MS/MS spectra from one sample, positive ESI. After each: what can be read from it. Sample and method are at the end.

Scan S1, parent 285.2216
DOMINANT (above 30% of base peak): 147.1162 [C11H15+]
INTERMEDIATE (10-30%): 145.1031; 228.8952; 237.1636 [C18H21+]; 252.1869 [C19H24+•]
MINOR (below 10%): 115.9646; 148.1204; 184.1243; 185.1314; 192.8750; 198.1326; 210.8845; 230.8938; 233.9016; 238.1690; 246.9021; 267.2139
Annotation: Ion formula probably C20H29O+. Retention 9.8 min.

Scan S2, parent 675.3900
DOMINANT (above 30% of base peak): 205.1223 [C13H17O2+]; 219.1373 [C14H19O2+]; 301.2161 [C20H29O2+]
INTERMEDIATE (10-30%): 206.1276; 231.1384 [C15H19O2+]; 302.2193; 551.5043; 573.2500
MINOR (below 10%): 220.1417; 273.1872; 283.1677; 302.1814; 329.1743 [C20H25O4+]; 549.4882; 552.5089; 633.2675; 675.3917 [precursor]
Annotation: Ion formula probably C41H55O8+. Likely class: Prenol lipids. Retention 9.4 min.

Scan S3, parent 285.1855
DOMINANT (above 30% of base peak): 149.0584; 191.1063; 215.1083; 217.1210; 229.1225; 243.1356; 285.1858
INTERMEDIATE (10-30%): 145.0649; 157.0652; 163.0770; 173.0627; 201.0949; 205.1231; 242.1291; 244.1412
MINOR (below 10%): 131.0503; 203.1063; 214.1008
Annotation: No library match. No confident formula. Neutral losses: C4H8 to 229.1225. Retention 8.0 min.

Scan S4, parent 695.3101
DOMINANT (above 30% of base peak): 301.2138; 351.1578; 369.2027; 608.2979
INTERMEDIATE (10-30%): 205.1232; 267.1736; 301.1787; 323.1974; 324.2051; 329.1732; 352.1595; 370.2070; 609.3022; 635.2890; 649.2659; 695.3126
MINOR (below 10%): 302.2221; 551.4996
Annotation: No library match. No confident formula. Neutral losses: C2H6O to 649.2659, C2H4O2 to 635.2890. Retention 9.3 min.

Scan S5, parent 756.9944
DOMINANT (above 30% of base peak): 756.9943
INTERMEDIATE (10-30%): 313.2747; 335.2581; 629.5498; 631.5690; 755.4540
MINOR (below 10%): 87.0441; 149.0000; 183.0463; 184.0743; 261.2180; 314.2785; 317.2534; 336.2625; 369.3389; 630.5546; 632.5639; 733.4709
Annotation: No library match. No confident formula. By mass alone: 87.0441 C4H7O2+. Retention 10.3 min.

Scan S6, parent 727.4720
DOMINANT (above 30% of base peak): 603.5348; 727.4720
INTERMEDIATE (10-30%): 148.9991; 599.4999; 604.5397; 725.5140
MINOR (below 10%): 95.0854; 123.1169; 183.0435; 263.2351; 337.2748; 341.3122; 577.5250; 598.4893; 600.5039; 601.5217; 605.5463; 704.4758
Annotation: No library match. No confident formula. By mass alone: 123.1169 C9H15+, 95.0854 C7H11+. Retention 10.1 min.

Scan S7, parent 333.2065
DOMINANT (above 30% of base peak): 149.0596 [C9H9O2+]; 163.0757 [C10H11O2+]; 175.0757 [C11H11O2+]; 245.1539 [C16H21O2+]
INTERMEDIATE (10-30%): 165.0909 [C10H13O2+]; 189.0911 [C12H13O2+]; 191.1068 [C12H15O2+]; 205.1221 [C13H17O2+]; 217.1227 [C14H17O2+]; 227.1432 [C16H19O+]; 246.1578; 287.2010 [C19H27O2+]
MINOR (below 10%): 157.0654 [C11H9O+]; 176.0787; 203.1068 [C13H15O2+]; 215.1071 [C14H15O2+]; 231.1384 [C15H19O2+]; 243.1380 [C16H19O2+]
Annotation: Tentatively Carnosic acid, CC(C)c1cc2c(c(O)c1O)C1(C(=O)O)CCCC(C)(C)C1CC2 (C20H28O4, [M+H]+). Likely class: Prenol lipids. Retention 7.2 min.
Chance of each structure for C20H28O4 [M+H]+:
0.52 Carnosic acid, CC(C)c1cc2c(c(O)c1O)C1(C(=O)O)CCCC(C)(C)C1CC2
0.09 CC(C)c1cc(O)c2c(c1O)CCC1C(C)(C)CCCC21C(=O)O
0.09 CC(C)c1cc2c(c(O)c1O)C1(OC=O)CCCC(C)(C)C1CC2
0.30 something else

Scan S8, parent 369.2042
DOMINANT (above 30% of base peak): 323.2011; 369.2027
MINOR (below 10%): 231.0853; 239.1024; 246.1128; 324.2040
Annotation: Ion formula probably C21H30NaO4+. This scan alone may not settle the call. Retention 7.5 min.

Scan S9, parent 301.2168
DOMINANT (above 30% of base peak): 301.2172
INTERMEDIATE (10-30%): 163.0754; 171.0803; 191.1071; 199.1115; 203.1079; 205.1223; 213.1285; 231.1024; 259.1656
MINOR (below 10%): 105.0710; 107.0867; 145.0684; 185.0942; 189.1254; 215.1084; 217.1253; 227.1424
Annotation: Composition C20H29O2+; not identified further. Retention 7.1 min.

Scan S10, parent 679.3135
DOMINANT (above 30% of base peak): 573.2505 [C35H33N4O4+]; 574.2542; 633.2705 [C37H37N4O6+]; 634.2753
INTERMEDIATE (10-30%): 601.2434 [C36H33N4O5+]; 679.3134 [precursor]
MINOR (below 10%): 473.1971; 487.2176; 551.5061; 563.2681; 575.2587; 602.2485; 635.2795
Annotation: Ion formula probably C39H43N4O7+. Likely class: Tetrapyrroles and derivatives. Retention 9.4 min.

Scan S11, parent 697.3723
DOMINANT (above 30% of base peak): 351.1590 [C22H23O4+]; 369.1735; 369.2044 [C21H30NaO4+]; 697.3715 [precursor]
INTERMEDIATE (10-30%): 301.1806 [C19H25O3+]; 323.2003 [C22H27O2+]; 352.1581; 370.1694; 370.2084
MINOR (below 10%): 148.9974; 219.1383 [C14H19O2+]; 273.1852 [C18H25O2+]; 283.1722; 301.2131 [C18H30NaO2+]; 324.2064; 551.5020; 575.5016; 608.2949
Annotation: Ion formula probably C41H54NaO8+. Likely class: Prenol lipids. This ion alone may not settle the call. Retention 9.4 min.

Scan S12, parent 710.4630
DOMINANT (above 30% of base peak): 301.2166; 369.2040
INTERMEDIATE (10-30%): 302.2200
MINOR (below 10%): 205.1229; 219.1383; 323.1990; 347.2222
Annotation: Composition C42H64NO8+; not identified further. This ion alone may not settle the call. Retention 7.6 min.

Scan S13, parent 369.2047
DOMINANT (above 30% of base peak): 369.2044 [precursor]
INTERMEDIATE (10-30%): 323.1981 [C20H28NaO2+]
MINOR (below 10%): 238.5959; 324.2050 [C20H29NaO2+•]
Annotation: Ion formula probably C21H30NaO4+. Retention 7.6 min.

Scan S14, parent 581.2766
DOMINANT (above 30% of base peak): 581.2779 [precursor]
INTERMEDIATE (10-30%): 553.2804 [C33H37N4O4+]; 563.2698
MINOR (below 10%): 463.2496; 491.2486; 492.2481 [C28H34N3O5+]; 517.2227 [C32H29N4O3+]; 518.2259; 525.2505 [C31H33N4O4+]; 535.2712 [C33H35N4O3+]; 554.2814; 579.3497
Annotation: Ion C34H37N4O5+, likely [M+H]+ of C34H36N4O5; structure open. Retention 8.9 min.
Chance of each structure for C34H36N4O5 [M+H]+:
0.04 C=CC1=C(C)c2cc3nc(c4c5[nH]c(cc6[nH]c(cc1n2)C(C)C6CC)c(C)c5C(=O)OC4=O)C(CCC(=O)OC)C3C
0.04 CCC1=C(C=O)c2cc3[nH]c(c(C)c4nc(c5c6[nH]c(cc1n2)c(C)c6C(O)=C5)C(CCC(=O)O)C4C)c(C)c3C(C)O
0.04 C=Cc1c2[nH]c(c1C)C=C1NC(=C3CC(=O)OC(=O)c4c3[nH]c(c4C)C=c3[nH]c(c(C)c3CC)=C2)C(CCC(=O)O)C1C
0.88 something else

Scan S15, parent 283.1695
DOMINANT (above 30% of base peak): 223.1122 [C16H15O+]; 225.0905 [C15H13O2+]; 240.1145 [C16H16O2+•]; 241.1209; 265.1567; 283.1681 [precursor]
INTERMEDIATE (10-30%): 180.0931 [C14H12+•]; 181.0666; 195.1167 [C15H15+]; 208.0874 [C15H12O+•]; 211.0749 [C14H11O2+]; 222.1065; 224.1144; 226.0945; 237.1639 [C18H21+]; 253.1241; 254.1276; 268.1454 [C18H20O2+•]
Annotation: Tentatively Miltirone, CC(C)C1=Cc2ccc3c(c2C(=O)C1=O)CCCC3(C)C (C19H22O2, [M+H]+). Likely class: Prenol lipids. Retention 7.8 min.
Chance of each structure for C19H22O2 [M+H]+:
0.61 Miltirone, CC(C)C1=Cc2ccc3c(c2C(=O)C1=O)CCCC3(C)C
0.39 something else

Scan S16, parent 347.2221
DOMINANT (above 30% of base peak): 205.1222 [C13H17O2+]; 219.1377 [C14H19O2+]; 231.1387 [C15H19O2+]
INTERMEDIATE (10-30%): 163.0764 [C10H11O2+]; 206.1255; 245.1533 [C16H21O2+]; 259.1678; 301.2159 [C20H29O2+]
MINOR (below 10%): 148.0503; 177.0902 [C11H13O2+]; 189.0917 [C12H13O2+]; 217.1226 [C14H17O2+]; 220.1441; 227.1442; 232.1414; 244.1491; 299.1990; 302.2212
Annotation: [M+H]+ of C21H30O4; probably COc1c(C(C)C)cc2c(c1O)C1(C(=O)O)CCCC(C)(C)C1CC2 or a near isomer. Retention 7.6 min.
Chance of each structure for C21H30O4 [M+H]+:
0.21 COc1c(C(C)C)cc2c(c1O)C1(C(=O)O)CCCC(C)(C)C1CC2
0.15 COc1c(O)c(C(C)C)cc2c1C1(C(=O)O)CCCC(C)(C)C1CC2
0.13 COC(=O)C12CCCC(C)(C)C1CCc1cc(C(C)C)c(O)c(O)c12
0.09 12-Hydroxy-11-methoxy-8,11,13-abietatrien-20-oic acid, CCCc1cc2c(c(OC)c1O)C1(C(=O)O)CCCC(C)(C)C1CC2
0.04 CC(C)c1cc2c(c(O)c1O)C1(C(=O)O)CCCC(C)(C)C1(C)CC2
0.38 something else

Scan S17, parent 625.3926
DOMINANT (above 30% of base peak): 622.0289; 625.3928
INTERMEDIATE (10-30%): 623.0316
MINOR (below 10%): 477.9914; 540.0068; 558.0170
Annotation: Ion formula probably C34H57O10+. The call may need more than this one scan. Retention 7.2 min.

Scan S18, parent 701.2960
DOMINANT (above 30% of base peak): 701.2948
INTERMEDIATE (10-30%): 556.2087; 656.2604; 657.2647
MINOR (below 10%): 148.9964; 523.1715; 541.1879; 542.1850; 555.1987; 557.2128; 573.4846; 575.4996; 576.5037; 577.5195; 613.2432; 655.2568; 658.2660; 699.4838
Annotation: Ion formula probably C39H42N4NaO7+. This ion alone may not settle the call. Retention 9.5 min.

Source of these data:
Source given for the study: food metagenome
Mass spectrometer: maXis
Preparation in this study: Global FoodOmics ethanol extraction; C18 reversed-phase UHPLC; Bruker maXis Impact QTOF, positive polarity data-dependent LC-MS/MS.
Study design: Untargeted LC-MS/MS foodomics survey of many different foods (plants, meats, fish, teas, nuts) extracted with ethanol. Each sample is a different food item, so the design is a catalogue of food types rather than an intervention.
Setting: food
Extract: ethanol
Method: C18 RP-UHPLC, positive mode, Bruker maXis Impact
Material: sage
Food type: Sage
Dataset: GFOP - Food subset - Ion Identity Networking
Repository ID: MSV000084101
